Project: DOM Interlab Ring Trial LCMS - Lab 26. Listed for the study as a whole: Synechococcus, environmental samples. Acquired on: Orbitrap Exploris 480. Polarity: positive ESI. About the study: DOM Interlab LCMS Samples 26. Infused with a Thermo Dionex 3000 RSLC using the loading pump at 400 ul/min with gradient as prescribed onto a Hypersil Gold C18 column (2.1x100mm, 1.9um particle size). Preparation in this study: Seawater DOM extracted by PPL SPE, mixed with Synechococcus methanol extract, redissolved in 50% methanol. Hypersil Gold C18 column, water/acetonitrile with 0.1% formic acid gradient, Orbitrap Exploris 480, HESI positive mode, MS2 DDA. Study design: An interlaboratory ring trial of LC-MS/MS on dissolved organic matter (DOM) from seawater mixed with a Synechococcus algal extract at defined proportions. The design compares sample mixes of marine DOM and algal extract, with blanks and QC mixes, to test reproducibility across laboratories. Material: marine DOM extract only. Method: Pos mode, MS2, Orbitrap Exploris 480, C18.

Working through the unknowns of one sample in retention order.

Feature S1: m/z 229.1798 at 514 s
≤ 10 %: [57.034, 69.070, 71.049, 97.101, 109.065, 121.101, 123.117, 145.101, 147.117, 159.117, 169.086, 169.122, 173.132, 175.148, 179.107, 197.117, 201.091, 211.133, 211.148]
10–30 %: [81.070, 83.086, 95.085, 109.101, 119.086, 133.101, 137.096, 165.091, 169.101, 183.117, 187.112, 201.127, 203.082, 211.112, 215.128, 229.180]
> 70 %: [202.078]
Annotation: Likely formula C13H24O3 ([M+H]+, ion C13H25O3+).

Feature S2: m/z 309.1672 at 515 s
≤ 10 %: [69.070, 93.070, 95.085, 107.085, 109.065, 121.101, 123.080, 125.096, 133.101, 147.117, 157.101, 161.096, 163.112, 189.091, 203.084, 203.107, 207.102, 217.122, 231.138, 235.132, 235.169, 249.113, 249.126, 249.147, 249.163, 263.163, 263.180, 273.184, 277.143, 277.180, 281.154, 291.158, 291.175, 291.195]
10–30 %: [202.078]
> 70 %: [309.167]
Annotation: Ion formula C15H26NaO5+; adduct and structure open. This ion alone may not settle the call.

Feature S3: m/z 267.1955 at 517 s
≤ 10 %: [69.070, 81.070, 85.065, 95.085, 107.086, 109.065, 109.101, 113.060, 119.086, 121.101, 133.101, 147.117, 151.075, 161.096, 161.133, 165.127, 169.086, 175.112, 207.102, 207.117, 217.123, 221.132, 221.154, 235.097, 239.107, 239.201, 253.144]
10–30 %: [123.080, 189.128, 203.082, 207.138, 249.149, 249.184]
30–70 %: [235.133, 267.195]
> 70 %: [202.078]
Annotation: Likely formula C16H26O3 ([M+H]+, ion C16H27O3+).

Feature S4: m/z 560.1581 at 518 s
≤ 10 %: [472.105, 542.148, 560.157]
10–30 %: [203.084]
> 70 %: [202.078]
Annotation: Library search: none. Ranked ion formulas (unconfirmed): C30H27ClN3O6+ 0.15.

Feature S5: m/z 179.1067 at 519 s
≤ 10 %: [43.018 [C2H3O+], 57.033 [C3H5O+], 67.054 [C5H7+], 69.033 [C4H5O+], 81.070 [C6H9+ (loss of C5H6O2)], 91.054 [C7H7+ (loss of C4H8O2)], 93.070 [C7H9+ (loss of C4H6O2)], 95.049 [C6H7O+ (loss of C5H8O)], 105.070 [C8H9+ (loss of C3H6O2)], 107.086 [C8H11+ (loss of C3H4O2)], 109.065 [C7H9O+ (loss of C4H6O)], 109.101 [C8H13+ (loss of C3H2O2)], 119.049 [C8H7O+ (loss of C3H8O)], 121.065 [C8H9O+ (loss of C3H6O)], 123.044 [C7H7O2+ (loss of C4H8)], 123.117 [C9H15+ (loss of C2O2)], 127.075 [C7H11O2+ (loss of C4H4)], 127.980, 133.065 [C9H9O+ (loss of C2H6O)], 135.117 [C10H15+ (loss of CO2)], 137.060 [C8H9O2+ (loss of C3H6)], 137.133, 147.080 [C10H11O+ (loss of CH4O)], 151.075 [C9H11O2+ (loss of C2H4)], 155.975, 161.059]
10–30 %: [95.086 [C7H11+ (loss of C4H4O2)], 119.086 [C9H11+ (loss of C2H4O2)], 121.101 [C9H13+ (loss of C2H2O2)], 123.080 [C8H11O+ (loss of C3H4O)], 133.101 [C10H13+ (loss of CH2O2)], 137.096 [C9H13O+ (loss of C2H2O)], 151.112 [C10H15O+ (loss of CO)], 161.096 [C11H13O+ (loss of H2O)], 161.133]
> 70 %: [179.107 [C11H15O2+ precursor]]
Annotation: Likely formula C11H14O2 ([M+H]+, ion C11H15O2+). Class: Organooxygen compounds.
Structure candidates for C11H14O2 [M+H]+, most likely first: 3-acetyl-2,4,4-trimethylcyclohexa-2,5-dien-1-one, CC(=O)C1=C(C)C(=O)C=CC1(C)C, p=16%; 2,6-dimethyl-6-(2-oxopropyl)cyclohexa-2,4-dien-1-one, CC(=O)CC1(C)C=CC=C(C)C1=O, p=10%; 5-acetyl-4,6,6-trimethylcyclohexa-2,4-dien-1-one, CC(=O)C1=C(C)C=CC(=O)C1(C)C, p=7%; something else, p=67%

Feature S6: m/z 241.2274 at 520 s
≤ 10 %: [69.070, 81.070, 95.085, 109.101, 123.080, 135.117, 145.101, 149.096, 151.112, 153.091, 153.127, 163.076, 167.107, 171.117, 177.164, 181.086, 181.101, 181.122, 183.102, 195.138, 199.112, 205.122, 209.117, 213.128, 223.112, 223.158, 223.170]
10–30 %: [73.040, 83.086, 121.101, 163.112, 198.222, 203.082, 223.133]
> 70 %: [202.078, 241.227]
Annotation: Tentative composition C14H29N2O+. This spectrum alone may not be enough to confirm it.

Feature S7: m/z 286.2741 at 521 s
≤ 10 %: [57.070 [C4H9+], 71.086 [C5H11+], 100.076 [C5H10NO+], 104.071 [C4H10NO2+], 203.083]
10–30 %: [86.060 [C4H8NO+]]
30–70 %: [202.078]
> 70 %: [268.263 [C17H34NO+ (loss of H2O)], 286.274 [C17H36NO2+ precursor]]
Annotation: Likely formula C17H35NO2 ([M+H]+, ion C17H36NO2+).

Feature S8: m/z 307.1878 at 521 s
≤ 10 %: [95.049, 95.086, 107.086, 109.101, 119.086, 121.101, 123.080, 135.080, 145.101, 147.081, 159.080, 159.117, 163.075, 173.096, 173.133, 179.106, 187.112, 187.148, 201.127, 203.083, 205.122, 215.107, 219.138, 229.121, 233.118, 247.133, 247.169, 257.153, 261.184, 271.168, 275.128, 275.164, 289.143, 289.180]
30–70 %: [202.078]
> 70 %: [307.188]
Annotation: Ion formula C16H28NaO4+; adduct and structure open. This ion alone may not settle the call.

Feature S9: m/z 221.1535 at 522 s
≤ 10 %: [57.033 [C3H5O+], 91.054 [C7H7+], 93.070 [C7H9+], 95.049 [C6H7O+], 95.086 [C7H11+], 105.070 [C8H9+], 107.085 [C8H11+], 109.101 [C8H13+], 121.101 [C9H13+], 123.080 [C8H11O+ (loss of C6H10O)], 133.065 [C9H9O+ (loss of C5H12O)], 135.117 [C10H15+ (loss of C4H6O2)], 137.096 [C9H13O+ (loss of C5H8O)], 147.080 [C10H11O+ (loss of C4H10O)], 163.112 [C11H15O+ (loss of C3H6O)], 165.091 [C10H13O2+ (loss of C4H8)], 175.112 [C12H15O+ (loss of C2H6O)], 179.106 [C11H15O2+ (loss of C3H6)], 189.091, 189.127 [C13H17O+ (loss of CH4O)], 193.122 [C12H17O2+ (loss of C2H4)], 203.106, 203.179]
10–30 %: [119.085 [C9H11+], 133.101 [C10H13+ (loss of C4H8O2)], 147.117 [C11H15+ (loss of C3H6O2)], 161.096 [C11H13O+ (loss of C3H8O)], 161.132 [C12H17+ (loss of C2H4O2)], 175.148 [C13H19+ (loss of CH2O2)], 185.132 [C14H17+ (loss of 2 H2O)], 193.159 [C13H21O+ (loss of CO)], 203.083, 203.143 [C14H19O+ (loss of H2O)]]
30–70 %: [109.065 [C7H9O+], 202.078]
> 70 %: [221.153 [C14H21O2+ precursor]]
Annotation: Ion formula C14H21O2+; adduct and structure open.

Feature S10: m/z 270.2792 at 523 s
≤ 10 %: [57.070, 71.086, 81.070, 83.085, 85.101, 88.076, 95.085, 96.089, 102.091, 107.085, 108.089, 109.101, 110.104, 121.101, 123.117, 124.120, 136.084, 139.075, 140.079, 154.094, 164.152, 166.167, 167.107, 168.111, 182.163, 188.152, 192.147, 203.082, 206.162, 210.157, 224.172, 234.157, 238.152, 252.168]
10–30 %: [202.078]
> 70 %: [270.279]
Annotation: Likely formula C17H35NO ([M+H]+, ion C17H36NO+).

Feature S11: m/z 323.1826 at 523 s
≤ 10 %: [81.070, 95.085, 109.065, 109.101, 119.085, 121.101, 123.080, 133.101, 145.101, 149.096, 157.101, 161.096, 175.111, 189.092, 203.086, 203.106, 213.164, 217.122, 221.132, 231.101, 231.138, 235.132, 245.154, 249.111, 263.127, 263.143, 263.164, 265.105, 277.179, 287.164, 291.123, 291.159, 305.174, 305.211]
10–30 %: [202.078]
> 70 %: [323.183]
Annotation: Ion formula C16H28NaO5+; adduct and structure open. This ion alone may not settle the call.

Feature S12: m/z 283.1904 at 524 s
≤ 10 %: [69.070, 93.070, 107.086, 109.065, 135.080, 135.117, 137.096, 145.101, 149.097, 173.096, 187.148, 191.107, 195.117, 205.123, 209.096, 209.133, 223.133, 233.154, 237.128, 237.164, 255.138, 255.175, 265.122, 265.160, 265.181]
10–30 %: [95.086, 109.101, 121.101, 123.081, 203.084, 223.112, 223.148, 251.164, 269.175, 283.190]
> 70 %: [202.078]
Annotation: Ion formula C16H27O4+; adduct and structure open. This ion alone may not settle the call.

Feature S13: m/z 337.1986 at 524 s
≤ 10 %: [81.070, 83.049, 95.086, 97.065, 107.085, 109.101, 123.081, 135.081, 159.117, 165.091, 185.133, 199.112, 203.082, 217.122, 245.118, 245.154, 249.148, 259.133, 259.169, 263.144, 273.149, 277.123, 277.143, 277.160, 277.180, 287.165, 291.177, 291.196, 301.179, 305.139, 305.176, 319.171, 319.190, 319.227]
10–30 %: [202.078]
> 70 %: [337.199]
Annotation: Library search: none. No confident formula. By mass alone: 159.117 C12H15+, 135.081 C9H11O+, 123.081 C8H11O+, 109.101 C8H13+, 107.085 C8H11+, 97.065 C6H9O+, 95.086 C7H11+, 83.049 C5H7O+, 81.070 C6H9+.

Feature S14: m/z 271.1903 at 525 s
≤ 10 %: [69.070 [C5H9+], 105.070 [C8H9+], 127.075 [C7H11O2+], 147.117 [C11H15+], 189.127 [C13H17O+ (loss of C2H10O3)], 197.096, 229.123, 253.122]
10–30 %: [71.049 [C4H7O+], 81.070 [C6H9+], 95.086 [C7H11+], 107.086 [C8H11+], 109.065 [C7H9O+], 119.086 [C9H11+], 123.080 [C8H11O+], 123.117 [C9H15+], 133.102 [C10H13+], 161.133 [C12H17+], 175.148 [C13H19+ (loss of C2H8O4)], 179.143 [C12H19O+ (loss of C3H8O3)], 183.117 [C14H15+ (loss of CH12O4)], 193.159 [C13H21O+ (loss of C2H6O3)], 203.084, 211.112, 211.148, 211.169 [C13H23O2+ (loss of C2H4O2)], 225.127, 225.164, 243.139, 253.159, 253.180 [C15H25O3+ (loss of H2O)], 271.188 [C15H27O4+ precursor]]
30–70 %: [207.138 [C13H19O2+ (loss of C2H8O2)], 221.154 [C14H21O2+ (loss of CH6O2)]]
> 70 %: [202.078, 239.164 [C14H23O3+ (loss of CH4O)]]
Annotation: Likely formula C15H26O4 ([M+H]+, ion C15H27O4+).

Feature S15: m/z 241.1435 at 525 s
≤ 10 %: [69.070 [C5H9+], 81.070 [C6H9+], 83.049 [C5H7O+], 83.086 [C6H11+], 95.086 [C7H11+], 107.086 [C8H11+], 109.101 [C8H13+], 111.081 [C7H11O+], 125.060 [C7H9O2+], 145.101 [C11H13+ (loss of C2H8O4)], 149.096 [C10H13O+ (loss of C3H8O3)], 159.117 [C12H15+ (loss of CH6O4)], 181.102, 187.112 [C13H15O+ (loss of 3 H2O)], 199.112]
10–30 %: [93.070 [C7H9+], 113.060 [C6H9O2+], 121.101 [C9H13+], 123.080 [C8H11O+], 135.117 [C10H15+], 139.075 [C8H11O2+], 163.112 [C11H15O+ (loss of C2H6O3)], 167.143 [C11H19O+ (loss of C2H2O3)], 177.127 [C12H17O+ (loss of CH2O2 + H2O)], 181.086 [C10H13O3+ (loss of C3H8O)], 181.122 [C11H17O2+ (loss of C2H4O2)], 195.138 [C12H19O2+ (loss of CH2O2)], 203.085, 205.122 [C13H17O2+ (loss of 2 H2O)], 209.117 [C12H17O3+ (loss of CH4O)], 213.128, 223.170]
30–70 %: [223.133 [C13H19O3+ (loss of H2O)]]
> 70 %: [153.127 [C10H17O+ (loss of C3H4O3)], 202.078, 241.143 [C13H21O4+ precursor]]
Annotation: Likely formula C13H20O4 ([M+H]+, ion C13H21O4+).
